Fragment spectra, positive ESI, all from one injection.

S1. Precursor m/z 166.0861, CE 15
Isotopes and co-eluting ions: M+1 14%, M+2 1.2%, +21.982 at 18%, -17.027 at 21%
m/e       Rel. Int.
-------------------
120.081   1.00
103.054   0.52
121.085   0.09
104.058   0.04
Likely Phenylalanine, NC(Cc1ccccc1)C(=O)O or a close isomer (C9H11NO2, [M+H]+). Class: Carboxylic acids and derivatives. (p = 0.73). Elutes at 196 s.
Peaks:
103.054: C8H7+
120.081: C8H10N+
Structure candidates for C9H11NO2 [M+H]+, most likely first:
Phenylalanine, NC(Cc1ccccc1)C(=O)O: 0.47
other: 0.53

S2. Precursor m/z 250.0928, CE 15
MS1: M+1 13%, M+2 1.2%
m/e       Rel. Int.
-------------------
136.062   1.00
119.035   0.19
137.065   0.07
Tentative composition C10H12N5O3+. Another ion of the same compound would help confirm this. (p = 0.86). Elutes at 198 s.
Peaks:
119.035: C5H3N4+
136.062: C5H6N5+

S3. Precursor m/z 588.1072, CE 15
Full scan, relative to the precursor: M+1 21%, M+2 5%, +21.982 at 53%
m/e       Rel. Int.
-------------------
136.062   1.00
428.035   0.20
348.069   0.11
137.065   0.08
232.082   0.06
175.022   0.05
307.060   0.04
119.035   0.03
[M+H]+ of C17H27N5O14P2; a weak lead is CCOC1OC(COP(=O)(O)OP(=O)(O)OCC2OC(n3cnc4c(N)ncnc43)C(O)C2O)C(O)C1O or something close to it. Class: Purine nucleotides. (p = 0.54). Elutes at 199 s.
Peaks:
136.062: C5H6N5+
Structure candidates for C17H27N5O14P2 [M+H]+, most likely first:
CCOC1OC(COP(=O)(O)OP(=O)(O)OCC2OC(n3cnc4c(N)ncnc43)C(O)C2O)C(O)C1O: 0.54
other: 0.46

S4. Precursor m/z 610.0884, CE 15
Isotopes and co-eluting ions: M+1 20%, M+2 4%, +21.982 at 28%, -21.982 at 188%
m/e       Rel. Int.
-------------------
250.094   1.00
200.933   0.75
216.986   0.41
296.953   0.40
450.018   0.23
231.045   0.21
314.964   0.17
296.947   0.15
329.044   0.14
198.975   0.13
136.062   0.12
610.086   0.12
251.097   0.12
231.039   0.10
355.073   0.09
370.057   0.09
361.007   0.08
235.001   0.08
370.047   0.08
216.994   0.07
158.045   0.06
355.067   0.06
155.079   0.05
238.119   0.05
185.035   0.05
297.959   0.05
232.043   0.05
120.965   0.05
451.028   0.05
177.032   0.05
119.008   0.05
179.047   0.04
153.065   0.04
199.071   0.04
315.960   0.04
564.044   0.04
[M+Na]+ of C17H27N5O14P2; a weak lead is CCOC1OC(COP(=O)(O)OP(=O)(O)OCC2OC(n3cnc4c(N)ncnc43)C(O)C2O)C(O)C1O or something close to it. Class: Purine nucleotides. (p = 0.53). Elutes at 199 s.
Peaks:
119.008: C2H3N2O4+
136.062: C5H6N5+
155.079: C5H12N2NaO2+
198.975: C2H4N2O7P+
610.086: C17H27N5NaO14P2+ (precursor)
Structure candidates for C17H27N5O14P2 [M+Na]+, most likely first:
CCOC1OC(COP(=O)(O)OP(=O)(O)OCC2OC(n3cnc4c(N)ncnc43)C(O)C2O)C(O)C1O: 0.53
Nc1ncnc2c1ncn2C1OC(COP(=O)(O)OP(=O)(O)OC2CC(CO)C(O)C(O)C2O)C(O)C1O: 0.09
other: 0.38

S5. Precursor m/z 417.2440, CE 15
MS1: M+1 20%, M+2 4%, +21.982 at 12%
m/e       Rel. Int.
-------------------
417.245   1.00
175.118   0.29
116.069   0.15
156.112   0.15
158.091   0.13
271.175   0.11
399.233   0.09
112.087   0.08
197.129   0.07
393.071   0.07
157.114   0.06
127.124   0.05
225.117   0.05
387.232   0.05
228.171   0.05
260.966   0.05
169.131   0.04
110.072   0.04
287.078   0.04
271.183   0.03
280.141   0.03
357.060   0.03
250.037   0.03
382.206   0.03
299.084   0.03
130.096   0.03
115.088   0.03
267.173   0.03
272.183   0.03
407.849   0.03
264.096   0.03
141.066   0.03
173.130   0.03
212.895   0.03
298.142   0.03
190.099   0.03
Likely formula C17H32N6O6 ([M+H]+, ion C17H33N6O6+). Class: Polypeptides. This scan alone may not settle the call. (p = 0.92). Elutes at 203 s.
Peaks:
110.072: C5H8N3+
112.087: C5H10N3+
127.124: C7H15N2+
141.066: C6H9N2O2+
175.118: C6H15N4O2+
197.129: C10H17N2O2+
228.171: C11H22N3O2+
271.175: C12H23N4O3+
280.141: C14H20N2O4+•
417.245: C17H33N6O6+ (precursor)

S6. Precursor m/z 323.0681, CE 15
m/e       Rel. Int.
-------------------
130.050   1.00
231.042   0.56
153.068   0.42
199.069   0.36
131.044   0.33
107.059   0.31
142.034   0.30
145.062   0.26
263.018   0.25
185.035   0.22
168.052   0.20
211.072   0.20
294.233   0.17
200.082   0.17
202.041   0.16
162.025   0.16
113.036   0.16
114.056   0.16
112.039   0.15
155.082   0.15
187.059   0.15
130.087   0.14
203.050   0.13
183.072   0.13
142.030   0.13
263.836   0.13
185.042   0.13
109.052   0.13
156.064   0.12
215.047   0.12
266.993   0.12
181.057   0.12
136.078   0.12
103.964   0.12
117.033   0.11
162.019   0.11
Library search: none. Formula: undetermined. Low-mass fragments fit 130.087 C6H12NO2+, 130.050 C5H8NO3+, 112.039 C5H6NO2+. Elutes at 210 s.

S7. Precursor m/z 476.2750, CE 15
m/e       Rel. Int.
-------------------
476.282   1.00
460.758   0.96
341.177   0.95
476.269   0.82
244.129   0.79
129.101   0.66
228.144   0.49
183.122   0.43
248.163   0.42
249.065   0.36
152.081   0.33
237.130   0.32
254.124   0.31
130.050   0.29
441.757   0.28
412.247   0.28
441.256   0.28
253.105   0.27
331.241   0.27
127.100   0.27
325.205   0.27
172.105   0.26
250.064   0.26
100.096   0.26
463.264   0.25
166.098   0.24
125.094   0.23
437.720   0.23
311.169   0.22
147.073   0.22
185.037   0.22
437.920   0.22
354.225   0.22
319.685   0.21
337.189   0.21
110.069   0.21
Likely multiply charged ion. Another ion of the same compound would help confirm this. (p = 0.90) The spectrum may be mixed. Elutes at 211 s.

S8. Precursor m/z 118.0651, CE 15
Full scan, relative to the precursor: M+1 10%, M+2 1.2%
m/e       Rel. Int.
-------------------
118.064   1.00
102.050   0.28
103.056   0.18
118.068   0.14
The ion is C8H8N+. May be an in-source fragment. Elutes at 212 s.

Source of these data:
MS platform: Waters SYNAPT G2-S
